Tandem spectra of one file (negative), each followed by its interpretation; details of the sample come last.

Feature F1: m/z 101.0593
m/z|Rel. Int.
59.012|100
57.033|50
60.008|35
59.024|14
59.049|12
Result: Losses from the precursor: C3H6 to 59.012. No confident formula. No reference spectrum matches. The spectrum may be mixed. It comes off at 613 s. CE 35.

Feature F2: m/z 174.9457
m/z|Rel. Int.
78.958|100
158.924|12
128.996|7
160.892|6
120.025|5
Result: Reads as inorganic or metal-containing ion. A better scan would help confirm this. It comes off at 603 s. CE 35.

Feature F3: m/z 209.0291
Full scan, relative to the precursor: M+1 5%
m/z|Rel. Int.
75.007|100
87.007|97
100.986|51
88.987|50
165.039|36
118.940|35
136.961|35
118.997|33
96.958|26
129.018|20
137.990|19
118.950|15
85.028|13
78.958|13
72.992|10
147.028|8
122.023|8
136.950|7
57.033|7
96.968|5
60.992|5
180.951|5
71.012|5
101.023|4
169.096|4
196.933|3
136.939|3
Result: Ion C6H9O8-, likely [M-H]- of C6H10O8; structure open. Some main peaks are unassigned, so the spectrum may be mixed. It comes off at 617 s. CE 35.

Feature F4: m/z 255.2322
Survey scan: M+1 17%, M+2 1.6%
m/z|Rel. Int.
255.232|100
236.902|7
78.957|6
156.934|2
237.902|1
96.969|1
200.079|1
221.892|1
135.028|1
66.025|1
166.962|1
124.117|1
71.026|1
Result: Ion C16H31O2-, likely [M-H]- of C16H32O2; structure open. It comes off at 586 s. CE 35.

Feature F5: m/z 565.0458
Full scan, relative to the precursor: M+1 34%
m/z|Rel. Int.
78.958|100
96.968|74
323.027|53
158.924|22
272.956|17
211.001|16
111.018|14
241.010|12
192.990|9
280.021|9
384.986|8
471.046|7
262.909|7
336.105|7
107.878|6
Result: [M-H]- of C15H24N2O17P2; probably Uridine diphosphate glucose, O=c1nc(O)ccn1C1OC(COP(=O)(O)OP(=O)(O)OC2OC(CO)C(O)C(O)C2O)C(O)C1O or a near isomer. It comes off at 589 s. CE 35.

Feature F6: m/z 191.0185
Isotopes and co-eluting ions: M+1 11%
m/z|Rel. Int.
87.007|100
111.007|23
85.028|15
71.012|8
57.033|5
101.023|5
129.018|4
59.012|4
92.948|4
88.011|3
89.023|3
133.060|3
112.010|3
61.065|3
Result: Ion C6H7O7-, likely [M-H]- of C6H8O7; structure open. Some main peaks are unassigned, so the spectrum may be mixed. It comes off at 610 s. CE 35.

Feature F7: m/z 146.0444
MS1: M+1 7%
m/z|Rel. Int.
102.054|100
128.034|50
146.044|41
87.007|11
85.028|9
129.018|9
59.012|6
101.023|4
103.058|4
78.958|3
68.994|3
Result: Losses from the precursor: H2O to 128.034, CO2 to 102.054. No confident formula. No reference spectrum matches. It comes off at 603 s. CE 35.

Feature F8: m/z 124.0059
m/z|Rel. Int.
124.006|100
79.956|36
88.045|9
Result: Reads as inorganic or metal-containing ion. A better scan would help confirm this. It comes off at 593 s. CE 35.

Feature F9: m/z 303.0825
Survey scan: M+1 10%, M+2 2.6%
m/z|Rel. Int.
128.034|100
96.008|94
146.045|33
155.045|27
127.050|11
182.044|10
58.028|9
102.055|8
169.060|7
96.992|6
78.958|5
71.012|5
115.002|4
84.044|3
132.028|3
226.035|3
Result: [M-H]- of C11H16N2O8; probably spaglumic acid, CC(=O)NC(CC(=O)O)C(=O)NC(CCC(=O)O)C(=O)O or a near isomer. It comes off at 593 s. CE 35.

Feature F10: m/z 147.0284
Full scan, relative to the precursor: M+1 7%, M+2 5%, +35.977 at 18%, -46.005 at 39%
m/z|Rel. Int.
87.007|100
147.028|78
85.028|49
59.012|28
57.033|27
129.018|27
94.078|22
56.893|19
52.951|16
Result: Losses from the precursor: H2O to 129.018, C2H4O2 to 87.007. No confident formula. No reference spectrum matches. It comes off at 620 s. CE 35.

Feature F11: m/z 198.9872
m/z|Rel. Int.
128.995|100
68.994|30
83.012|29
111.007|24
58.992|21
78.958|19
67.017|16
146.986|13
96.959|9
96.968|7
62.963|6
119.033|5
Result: Tentative composition C7H3O7-. Some main peaks are unassigned, so the spectrum may be mixed. The spectrum may be mixed. It comes off at 596 s. CE 35.

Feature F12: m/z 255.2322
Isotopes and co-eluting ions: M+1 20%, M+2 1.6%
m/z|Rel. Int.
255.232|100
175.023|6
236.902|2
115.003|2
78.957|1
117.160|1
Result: Ion C16H31O2-, likely [M-H]- of C16H32O2; structure open. It comes off at 610 s. CE 35.

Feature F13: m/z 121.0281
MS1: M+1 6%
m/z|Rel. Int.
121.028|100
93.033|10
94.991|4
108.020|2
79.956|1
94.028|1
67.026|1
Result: Losses from the precursor: CO to 93.033. Fragments with one fitting formula: 108.020 C4H2N3O-. No confident formula. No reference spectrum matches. It comes off at 600 s. CE 35.

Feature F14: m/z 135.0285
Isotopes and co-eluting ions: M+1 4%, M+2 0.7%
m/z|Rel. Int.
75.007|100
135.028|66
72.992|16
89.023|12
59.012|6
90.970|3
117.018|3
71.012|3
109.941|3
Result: Losses from the precursor: CH2O2 to 89.023, C2H4O2 to 75.007. No confident formula. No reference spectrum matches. It comes off at 596 s. CE 35.

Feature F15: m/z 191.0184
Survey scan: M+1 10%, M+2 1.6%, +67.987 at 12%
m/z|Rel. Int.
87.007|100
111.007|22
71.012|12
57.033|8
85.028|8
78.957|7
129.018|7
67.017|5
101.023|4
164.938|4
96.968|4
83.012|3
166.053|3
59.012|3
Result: Ion C6H7O7-, likely [M-H]- of C6H8O7; structure open. Some main peaks are unassigned, so the spectrum may be mixed. It comes off at 586 s. CE 35.

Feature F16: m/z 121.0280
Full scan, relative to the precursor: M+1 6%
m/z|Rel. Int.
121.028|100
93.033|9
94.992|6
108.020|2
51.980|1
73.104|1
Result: Losses from the precursor: CO to 93.033. Fragments with one fitting formula: 108.020 C4H2N3O-. No confident formula. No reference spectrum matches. It comes off at 624 s. CE 35.

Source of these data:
Sample origin: Mus musculus
MS platform: Thermo Q Exactive Orbitrap
Genotype: Akita diabetic dam
Treatment: 13C-glucose infusion of dam for 3 hours
Material: fetal heart
Time: embryonic day 12
Health: diabetic pregnancy (hyperglycemic)
Title: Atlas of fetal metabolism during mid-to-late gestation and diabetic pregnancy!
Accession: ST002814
